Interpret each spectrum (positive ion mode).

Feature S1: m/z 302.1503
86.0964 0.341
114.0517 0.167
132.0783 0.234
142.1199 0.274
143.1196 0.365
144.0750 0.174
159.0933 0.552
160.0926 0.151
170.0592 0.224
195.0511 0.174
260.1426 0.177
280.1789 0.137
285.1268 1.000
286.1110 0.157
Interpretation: Small ions: 86.0964 C5H12N+. Retention 2.4 min.

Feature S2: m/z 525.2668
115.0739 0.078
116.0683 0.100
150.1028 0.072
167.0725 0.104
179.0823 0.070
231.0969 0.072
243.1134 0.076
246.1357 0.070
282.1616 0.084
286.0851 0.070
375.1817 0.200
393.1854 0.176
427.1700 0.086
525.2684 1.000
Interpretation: No annotation. Retention 2.4 min.

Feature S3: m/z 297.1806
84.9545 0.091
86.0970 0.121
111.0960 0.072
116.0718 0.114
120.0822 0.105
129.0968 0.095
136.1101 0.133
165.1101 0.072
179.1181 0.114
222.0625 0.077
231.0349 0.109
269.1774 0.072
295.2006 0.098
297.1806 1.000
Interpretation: Tentative composition C15H25N2O4+. A better scan would help confirm this. Retention 2.3 min.

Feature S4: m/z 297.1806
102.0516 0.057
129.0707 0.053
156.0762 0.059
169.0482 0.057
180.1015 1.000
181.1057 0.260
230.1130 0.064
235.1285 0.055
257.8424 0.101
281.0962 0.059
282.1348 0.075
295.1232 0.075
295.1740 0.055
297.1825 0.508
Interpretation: Candidate ion formulas, none certain: C15H25N2O4+, score 0.10. Retention 2.3 min.

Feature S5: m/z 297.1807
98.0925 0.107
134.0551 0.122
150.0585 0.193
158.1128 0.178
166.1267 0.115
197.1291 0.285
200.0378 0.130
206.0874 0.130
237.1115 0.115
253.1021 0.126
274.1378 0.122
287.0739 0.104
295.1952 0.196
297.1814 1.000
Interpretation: Tentative composition C15H25N2O4+. A better scan would help confirm this. Retention 2.4 min.

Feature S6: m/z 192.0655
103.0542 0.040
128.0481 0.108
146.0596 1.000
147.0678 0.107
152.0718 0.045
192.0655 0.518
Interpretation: Likely (2-oxo-2,3-dihydro-1H-indol-3-yl)acetic acid, O=C(O)CC1C(O)=Nc2ccccc21 (C10H9NO3, [M+H]+). Class: Indoles and derivatives. Estimated probability 0.84. Retention 2.3 min.
Candidates for C10H9NO3 [M+H]+, with the chance of each: (2-oxo-2,3-dihydro-1H-indol-3-yl)acetic acid, O=C(O)CC1C(O)=Nc2ccccc21 (0.84); not listed (0.16)
Peak assignments: 103.0542 = C8H7+ (C2H3NO3 lost); 128.0481 = C9H6N+ (CH2O2 + H2O lost); 146.0596 = C9H8NO+ (CH2O2 lost); 147.0678 = C9H9NO+•; 192.0655 = precursor

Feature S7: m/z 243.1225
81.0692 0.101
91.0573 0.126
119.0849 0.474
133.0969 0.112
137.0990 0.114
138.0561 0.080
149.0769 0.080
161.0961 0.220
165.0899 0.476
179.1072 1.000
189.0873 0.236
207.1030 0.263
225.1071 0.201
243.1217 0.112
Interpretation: Likely formula C12H18O5 ([M+H]+, ion C12H19O5+). A better scan would help confirm this. Estimated probability 0.76. Retention 2.5 min.
Candidates for C12H18O5 [M+H]+, with the chance of each: O=C(O)CCC12CCCCC1(O)OC(=O)CC2 (0.11); O=C(O)CCC1(CCC(=O)O)CCCCC1=O (0.03); not listed (0.86)
Peak assignments: 81.0692 = C6H9+; 119.0849 = C9H11+; 161.0961 = C11H13O+ (CH6O4 lost); 165.0899 = C10H13O2+ (C2H6O3 lost); 179.1072 = C11H15O2+ (CH2O2 + H2O lost); 243.1217 = precursor

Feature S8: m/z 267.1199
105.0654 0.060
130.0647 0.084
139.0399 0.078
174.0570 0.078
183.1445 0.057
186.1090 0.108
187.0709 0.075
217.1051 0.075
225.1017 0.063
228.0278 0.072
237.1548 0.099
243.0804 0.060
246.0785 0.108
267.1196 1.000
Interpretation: The ion is C12H20NaO5+. This ion alone may not settle the call. Retention 2.5 min.

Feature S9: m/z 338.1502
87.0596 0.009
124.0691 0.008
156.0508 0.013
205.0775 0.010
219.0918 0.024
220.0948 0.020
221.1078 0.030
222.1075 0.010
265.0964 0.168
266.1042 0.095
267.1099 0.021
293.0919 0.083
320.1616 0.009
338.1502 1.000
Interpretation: Likely Zolpidem carboxylic acid, Cc1ccc2nc(-c3ccc(C(=O)O)cc3)c(CC(=O)N(C)C)n2c1 (C19H19N3O3, [M+H]+). Class: Azoles. Estimated probability 0.82. Retention 2.5 min.
Candidates for C19H19N3O3 [M+H]+, with the chance of each: Zolpidem carboxylic acid, Cc1ccc2nc(-c3ccc(C(=O)O)cc3)c(CC(=O)N(C)C)n2c1 (0.82); Cc1ccc(-c2nc3ccc(C(=O)O)cn3c2CC(=O)N(C)C)cc1 (0.09); not listed (0.09)
Peak assignments: 219.0918 = C15H11N2+; 220.0948 = C12H14NO3+; 221.1078 = C15H13N2+; 265.0964 = C16H13N2O2+ from *Cc1c(-c2ccc(C(=O)O)cc2)nc2ccc(C)cn12; 266.1042 = C16H14N2O2+•; 293.0919 = C17H13N2O3+ (C2H7N lost); 338.1502 = precursor

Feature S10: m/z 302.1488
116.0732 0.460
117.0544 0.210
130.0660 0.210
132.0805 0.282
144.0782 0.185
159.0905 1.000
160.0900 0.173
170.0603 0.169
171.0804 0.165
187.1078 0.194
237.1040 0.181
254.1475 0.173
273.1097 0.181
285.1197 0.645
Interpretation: [M+H]+ of C16H19N3O3: trp-pro, NC(Cc1c[nH]c2ccccc12)C(=O)N1CCCC1C(=O)O, or an isomer much like it. Retention 2.4 min.

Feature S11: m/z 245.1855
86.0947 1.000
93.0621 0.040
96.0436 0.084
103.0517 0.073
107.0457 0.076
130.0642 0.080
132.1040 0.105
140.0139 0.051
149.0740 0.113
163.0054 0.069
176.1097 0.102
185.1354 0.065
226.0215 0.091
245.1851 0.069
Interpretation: Likely formula C12H24N2O3 ([M+H]+, ion C12H25N2O3+). Much of the strong signal is not assigned to this ion. Retention 2.2 min.

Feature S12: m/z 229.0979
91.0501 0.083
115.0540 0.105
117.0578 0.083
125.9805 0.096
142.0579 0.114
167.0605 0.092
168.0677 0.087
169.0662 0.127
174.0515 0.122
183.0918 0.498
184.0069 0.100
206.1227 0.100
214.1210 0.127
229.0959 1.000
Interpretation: The ion is C13H13N2O2+. A better scan would help confirm this. Retention 2.3 min.

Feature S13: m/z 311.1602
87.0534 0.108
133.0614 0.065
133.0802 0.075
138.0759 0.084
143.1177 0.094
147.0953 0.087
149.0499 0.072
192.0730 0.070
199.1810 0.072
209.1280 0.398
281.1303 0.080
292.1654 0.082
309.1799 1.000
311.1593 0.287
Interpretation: Small ions: 143.1177 C7H15N2O+. Retention 2.3 min.

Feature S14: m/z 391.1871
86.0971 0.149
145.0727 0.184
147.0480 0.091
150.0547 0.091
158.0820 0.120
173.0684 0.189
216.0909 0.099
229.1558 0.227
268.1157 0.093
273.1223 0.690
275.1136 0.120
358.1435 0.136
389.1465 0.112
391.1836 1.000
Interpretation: Small ions: 86.0971 C5H12N+. Retention 2.5 min.

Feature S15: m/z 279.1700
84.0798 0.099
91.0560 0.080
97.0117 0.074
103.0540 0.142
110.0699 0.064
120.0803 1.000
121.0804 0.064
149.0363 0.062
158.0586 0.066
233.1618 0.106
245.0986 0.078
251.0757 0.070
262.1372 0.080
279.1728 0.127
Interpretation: [M+H]+ of C15H22N2O3; a weak lead is Phenylalanylisoleucine, CCC(C)C(NC(=O)C(N)Cc1ccccc1)C(=O)O or something close to it. Class: Carboxylic acids and derivatives. Estimated probability 0.54. Retention 2.4 min.
Candidates for C15H22N2O3 [M+H]+, with the chance of each: Phenylalanylisoleucine, CCC(C)C(NC(=O)C(N)Cc1ccccc1)C(=O)O (0.14); H-Phe-Leu-OH, CC(C)CC(NC(=O)C(N)Cc1ccccc1)C(=O)O (0.04); not listed (0.82)
Peak assignments: 84.0798 = C5H10N+; 103.0540 = C8H7+; 120.0803 = C8H10N+

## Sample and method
Organism or sample type: Homo sapiens
Mass spectrometer: maXis
This injection: clinical group: healthy; extract: methanol-water (1:1); material: feces; method: reverse phase C18, ESI positive, maXis II
Data set: twin study
